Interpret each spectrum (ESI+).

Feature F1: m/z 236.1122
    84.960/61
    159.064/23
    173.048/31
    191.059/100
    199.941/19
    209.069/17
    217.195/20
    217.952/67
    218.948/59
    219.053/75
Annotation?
Ion C9H18NO6+, likely [M+NH4]+ of C9H14O6; structure open. Much of the strong signal is not assigned to this ion. Eluted at 1.4 min.

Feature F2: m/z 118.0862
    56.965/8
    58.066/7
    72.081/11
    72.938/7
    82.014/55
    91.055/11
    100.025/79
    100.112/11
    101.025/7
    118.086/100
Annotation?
The ion is C5H12NO2+. Much of the strong signal is not assigned to this ion. Eluted at 1.4 min.

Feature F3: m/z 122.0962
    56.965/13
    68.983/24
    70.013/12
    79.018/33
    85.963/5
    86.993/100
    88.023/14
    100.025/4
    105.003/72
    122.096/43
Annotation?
Best ion formula, uncertain: C8H12N+. A better scan would help confirm this. Much of the strong signal is not assigned to this ion. Eluted at 1.4 min.

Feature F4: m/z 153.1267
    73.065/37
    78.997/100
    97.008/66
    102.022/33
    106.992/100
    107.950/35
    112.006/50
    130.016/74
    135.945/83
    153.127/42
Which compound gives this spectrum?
Best ion formula, uncertain: C10H17O+. A better scan would help confirm this. Much of the strong signal is not assigned to this ion. Eluted at 1.4 min.

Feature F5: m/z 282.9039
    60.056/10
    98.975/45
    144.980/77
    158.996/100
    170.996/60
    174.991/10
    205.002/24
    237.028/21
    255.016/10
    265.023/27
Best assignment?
Reads as inorganic or metal-containing ion. A better scan would help confirm this. (p = 0.76). Eluted at 1.5 min.

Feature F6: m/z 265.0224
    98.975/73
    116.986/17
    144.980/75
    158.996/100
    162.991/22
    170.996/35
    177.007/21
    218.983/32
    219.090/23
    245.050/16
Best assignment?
Likely calcium adduct ion: CaC7H13O8+. (p = 0.68). Eluted at 1.5 min.

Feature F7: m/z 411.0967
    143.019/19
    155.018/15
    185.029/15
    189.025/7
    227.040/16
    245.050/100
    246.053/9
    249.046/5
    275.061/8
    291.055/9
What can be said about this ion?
Formula candidates: C16H19N4O7S+ (88% of fragment height); C19H20N2NaO5S+ (88% of fragment height). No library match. Eluted at 1.5 min.

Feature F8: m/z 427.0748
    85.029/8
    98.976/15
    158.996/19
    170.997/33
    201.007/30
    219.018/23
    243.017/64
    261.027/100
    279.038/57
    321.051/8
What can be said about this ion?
Reads as metal adduct ion. (p = 0.58). Eluted at 1.5 min.

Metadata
The study covers: Bacteria, Fungi
Acquired on: Q Exactive Plus
Study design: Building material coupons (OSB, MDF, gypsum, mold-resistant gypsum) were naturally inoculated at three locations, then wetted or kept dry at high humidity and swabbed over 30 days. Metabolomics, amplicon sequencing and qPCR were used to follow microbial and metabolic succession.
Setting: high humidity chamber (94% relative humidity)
Material: building material coupon swab
Data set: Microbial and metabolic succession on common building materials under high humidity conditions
Keywords: metabolomics, built environment
